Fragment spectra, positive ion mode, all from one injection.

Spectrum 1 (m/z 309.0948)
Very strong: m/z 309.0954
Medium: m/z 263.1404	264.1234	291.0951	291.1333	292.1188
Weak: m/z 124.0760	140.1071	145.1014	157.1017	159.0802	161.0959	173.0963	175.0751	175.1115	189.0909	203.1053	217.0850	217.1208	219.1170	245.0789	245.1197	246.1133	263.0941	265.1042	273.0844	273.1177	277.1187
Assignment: The ion is C13H18NaO7+. Another ion of the same compound would help confirm this. Retention time: 4.1 min.

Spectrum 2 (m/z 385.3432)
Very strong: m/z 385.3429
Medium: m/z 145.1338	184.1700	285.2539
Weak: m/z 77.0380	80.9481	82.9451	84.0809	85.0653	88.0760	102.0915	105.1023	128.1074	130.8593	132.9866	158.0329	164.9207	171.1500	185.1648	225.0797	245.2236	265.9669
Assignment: Candidate ion formulas, none certain: C22H45N2O3+, score 0.34. Fragments with one fitting formula: 145.1338 C7H17N2O+, 128.1074 C7H14NO+, 105.1023 C4H13N2O+, 102.0915 C5H12NO+, 88.0760 C4H10NO+, 85.0653 C5H9O+, 84.0809 C5H10N+. Commonly read as 84.0809 (lysine or pipecolate immonium), though other structures fit. Retention time: 1.0 min.

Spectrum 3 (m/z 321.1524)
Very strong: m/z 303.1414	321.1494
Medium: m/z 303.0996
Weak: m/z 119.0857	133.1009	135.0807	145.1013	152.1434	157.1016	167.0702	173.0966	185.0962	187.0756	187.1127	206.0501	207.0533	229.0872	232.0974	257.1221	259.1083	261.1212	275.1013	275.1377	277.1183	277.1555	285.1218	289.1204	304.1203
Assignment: Candidate ion formulas, none certain: C18H25O3S+, score 0.65. The first would be C18H24O3S as [M+H]+. Mass differences fit H2O to 303.1414. Retention time: 3.3 min.

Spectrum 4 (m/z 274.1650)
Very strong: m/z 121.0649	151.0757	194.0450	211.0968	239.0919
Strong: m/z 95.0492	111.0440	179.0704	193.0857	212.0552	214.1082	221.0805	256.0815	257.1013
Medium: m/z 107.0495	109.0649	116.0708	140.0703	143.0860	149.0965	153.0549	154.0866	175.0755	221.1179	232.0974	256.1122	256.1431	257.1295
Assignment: The ion is C13H24NO5+. A better scan would help confirm this. Retention time: 4.0 min.

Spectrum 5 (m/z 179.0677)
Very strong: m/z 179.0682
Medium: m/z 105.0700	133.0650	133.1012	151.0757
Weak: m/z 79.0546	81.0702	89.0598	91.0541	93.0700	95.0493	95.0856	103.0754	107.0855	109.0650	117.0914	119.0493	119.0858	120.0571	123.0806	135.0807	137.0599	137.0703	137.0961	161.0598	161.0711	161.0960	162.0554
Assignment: Tentative composition C8H12NaO3+. Confidence 0.82. Retention time: 3.6 min.
Peak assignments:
79.0546 C6H7+
81.0702 C6H9+ loss of C2H3NaO3
89.0598 C4H9O2+ loss of C4H3NaO
91.0541 C7H7+ loss of CH5NaO3
93.0700 C7H9+ loss of CH3NaO3
95.0493 C6H7O+ loss of C2H5NaO2
95.0856 C7H11+ loss of CHNaO3
103.0754 C5H11O2+ loss of C3HNaO
105.0700 C8H9+ loss of H3NaO3
109.0650 C7H9O+ loss of CH3NaO2
119.0493 C8H7O+ loss of H5NaO2
120.0571 C8H8O+•
137.0599 C8H9O2+ loss of H3NaO
179.0682 C8H12NaO3+ (precursor)

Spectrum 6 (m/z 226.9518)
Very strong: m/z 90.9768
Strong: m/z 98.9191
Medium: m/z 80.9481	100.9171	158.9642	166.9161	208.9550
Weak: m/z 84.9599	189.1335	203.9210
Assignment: Reads as salt cluster ion (C3HO4F3Na3+). Confidence 0.97. Retention time: 0.9 min.

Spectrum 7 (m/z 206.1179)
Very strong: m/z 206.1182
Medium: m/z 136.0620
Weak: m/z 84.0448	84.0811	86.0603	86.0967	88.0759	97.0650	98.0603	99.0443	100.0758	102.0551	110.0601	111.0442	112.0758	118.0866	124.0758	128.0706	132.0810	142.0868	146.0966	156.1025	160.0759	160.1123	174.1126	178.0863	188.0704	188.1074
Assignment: Tentative composition C12H16NO2+. Retention time: 1.6 min.

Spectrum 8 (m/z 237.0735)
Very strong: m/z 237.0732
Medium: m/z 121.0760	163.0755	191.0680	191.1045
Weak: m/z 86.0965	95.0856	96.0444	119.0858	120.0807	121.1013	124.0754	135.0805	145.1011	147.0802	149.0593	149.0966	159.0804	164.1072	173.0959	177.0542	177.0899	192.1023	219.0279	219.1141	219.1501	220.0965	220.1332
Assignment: Mass differences fit CH2O2 to 191.0680. Fragments with one fitting formula: 135.0805 C9H11O+, 121.0760 C7H9N2+, 96.0444 C5H6NO+, 95.0856 C7H11+, 86.0965 C5H12N+. Commonly read as 86.0965 (leucine or isoleucine immonium), though other structures fit. Retention time: 3.8 min.

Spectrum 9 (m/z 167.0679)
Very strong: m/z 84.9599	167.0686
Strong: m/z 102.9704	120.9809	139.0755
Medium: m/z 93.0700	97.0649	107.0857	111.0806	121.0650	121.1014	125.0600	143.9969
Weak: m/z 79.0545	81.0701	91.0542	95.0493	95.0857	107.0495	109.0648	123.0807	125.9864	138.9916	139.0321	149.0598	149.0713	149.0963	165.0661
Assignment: Fragments with one fitting formula: 125.0600 C7H9O2+, 111.0806 C7H11O+, 97.0649 C6H9O+. Retention time: 3.9 min.

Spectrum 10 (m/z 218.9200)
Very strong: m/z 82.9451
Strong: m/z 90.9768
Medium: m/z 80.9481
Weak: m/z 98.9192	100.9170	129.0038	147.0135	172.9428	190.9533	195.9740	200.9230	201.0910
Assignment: Tentative composition C3HCl2F3NaO2+. Confidence 0.58. Retention time: 0.9 min.
Candidates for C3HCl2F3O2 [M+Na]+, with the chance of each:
dichloromethyl 2,2,2-trifluoroacetate, O=C(OC(Cl)Cl)C(F)(F)F, p=0.36
something else, p=0.64
Peak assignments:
82.9451 CHCl2+

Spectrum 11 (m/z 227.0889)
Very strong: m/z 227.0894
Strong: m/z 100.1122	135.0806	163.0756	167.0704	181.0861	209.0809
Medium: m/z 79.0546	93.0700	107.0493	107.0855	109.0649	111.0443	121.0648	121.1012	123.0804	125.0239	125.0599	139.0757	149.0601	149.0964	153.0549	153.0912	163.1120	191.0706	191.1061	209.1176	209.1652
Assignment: Fragments with one fitting formula: 153.0549 C8H9O3+. Retention time: 4.2 min.

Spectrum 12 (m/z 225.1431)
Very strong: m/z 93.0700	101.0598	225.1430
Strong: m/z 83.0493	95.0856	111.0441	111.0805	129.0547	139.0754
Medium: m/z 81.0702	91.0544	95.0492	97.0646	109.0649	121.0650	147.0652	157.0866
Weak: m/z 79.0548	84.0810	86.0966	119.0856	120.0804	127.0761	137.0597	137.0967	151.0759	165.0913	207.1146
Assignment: Fragments with one fitting formula: 95.0856 C7H11+, 93.0700 C7H9+, 91.0544 C7H7+, 81.0702 C6H9+. Retention time: 1.5 min.

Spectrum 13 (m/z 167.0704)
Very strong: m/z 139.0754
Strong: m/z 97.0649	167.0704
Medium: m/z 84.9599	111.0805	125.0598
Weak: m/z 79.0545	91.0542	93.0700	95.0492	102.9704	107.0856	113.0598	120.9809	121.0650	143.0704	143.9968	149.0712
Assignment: The ion is C9H11O3+. A better scan would help confirm this. Confidence 0.98. Retention time: 3.8 min.
Peak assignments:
93.0700 C7H9+ loss of C2H2O3
97.0649 C6H9O+ loss of C3H2O2
111.0805 C7H11O+ loss of C2O2
125.0598 C7H9O2+ loss of C2H2O
139.0754 C8H11O2+ loss of CO
167.0704 C9H11O3+ (precursor)

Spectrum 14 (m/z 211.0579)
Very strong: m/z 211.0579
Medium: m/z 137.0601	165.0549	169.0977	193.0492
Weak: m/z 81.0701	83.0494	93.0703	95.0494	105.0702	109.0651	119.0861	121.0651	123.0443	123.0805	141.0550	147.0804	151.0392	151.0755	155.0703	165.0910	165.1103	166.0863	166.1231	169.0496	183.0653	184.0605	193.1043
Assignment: The ion is C8H12NaO5+. Another ion of the same compound would help confirm this. Retention time: 3.0 min.

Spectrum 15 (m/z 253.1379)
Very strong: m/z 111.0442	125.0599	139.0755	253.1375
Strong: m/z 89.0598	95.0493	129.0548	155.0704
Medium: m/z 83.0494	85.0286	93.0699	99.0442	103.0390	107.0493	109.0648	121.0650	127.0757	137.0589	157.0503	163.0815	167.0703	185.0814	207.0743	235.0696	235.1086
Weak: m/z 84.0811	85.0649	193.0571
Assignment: Fragments with one fitting formula: 121.0650 C8H9O+, 109.0648 C7H9O+, 107.0493 C7H7O+, 103.0390 C4H7O3+, 95.0493 C6H7O+, 93.0699 C7H9+, 89.0598 C4H9O2+, 83.0494 C5H7O+. Commonly read as 89.0598 (polyethylene glycol unit), though other structures fit. Retention time: 1.3 min.

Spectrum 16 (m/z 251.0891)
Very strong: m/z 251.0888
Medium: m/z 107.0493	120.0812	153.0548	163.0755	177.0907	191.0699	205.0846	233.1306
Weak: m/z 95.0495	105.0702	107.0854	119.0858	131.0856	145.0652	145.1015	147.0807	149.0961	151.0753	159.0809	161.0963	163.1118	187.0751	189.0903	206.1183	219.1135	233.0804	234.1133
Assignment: Candidate ion formulas, none certain: C11H16NaO5+, score 0.22. Mass differences fit CH2O2 to 205.0846. Fragments with one fitting formula: 153.0548 C8H9O3+, 149.0961 C10H13O+, 120.0812 C8H10N+, 119.0858 C9H11+, 107.0854 C8H11+, 107.0493 C7H7O+, 105.0702 C8H9+, 95.0495 C6H7O+. Commonly read as 120.0812 (phenylalanine immonium), though other structures fit. Retention time: 4.1 min.

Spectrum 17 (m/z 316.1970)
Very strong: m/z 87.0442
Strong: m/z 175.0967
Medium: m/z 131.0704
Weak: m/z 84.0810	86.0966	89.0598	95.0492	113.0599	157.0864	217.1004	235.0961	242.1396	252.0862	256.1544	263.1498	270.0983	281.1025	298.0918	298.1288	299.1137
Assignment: Tentative composition C12H30NO8+. Confidence 0.66. Retention time: 3.2 min.
Peak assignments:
87.0442 C4H7O2+
89.0598 C4H9O2+
131.0704 C6H11O3+
263.1498 C12H23O6+ loss of 2 H2O + NH3

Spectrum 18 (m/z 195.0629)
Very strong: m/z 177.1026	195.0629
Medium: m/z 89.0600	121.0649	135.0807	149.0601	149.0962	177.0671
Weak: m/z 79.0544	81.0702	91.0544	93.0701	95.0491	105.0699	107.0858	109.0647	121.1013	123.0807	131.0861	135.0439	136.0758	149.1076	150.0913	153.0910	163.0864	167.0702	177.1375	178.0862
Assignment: Likely formula C8H12O4 ([M+Na]+, ion C8H12NaO4+). Retention time: 3.8 min.

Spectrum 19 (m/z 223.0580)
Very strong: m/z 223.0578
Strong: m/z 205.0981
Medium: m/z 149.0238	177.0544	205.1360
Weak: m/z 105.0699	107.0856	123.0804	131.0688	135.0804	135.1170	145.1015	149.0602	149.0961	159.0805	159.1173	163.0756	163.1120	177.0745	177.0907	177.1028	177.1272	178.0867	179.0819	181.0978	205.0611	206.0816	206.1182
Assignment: Tentative composition C9H12NaO5+. Another ion of the same compound would help confirm this. Retention time: 2.8 min.

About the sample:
Source given for the study: environmental samples
Acquired on: Q Exactive
Sample: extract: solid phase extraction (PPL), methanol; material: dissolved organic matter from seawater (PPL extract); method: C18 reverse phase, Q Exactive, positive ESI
Study: Lab ETNP 2017 and 2018
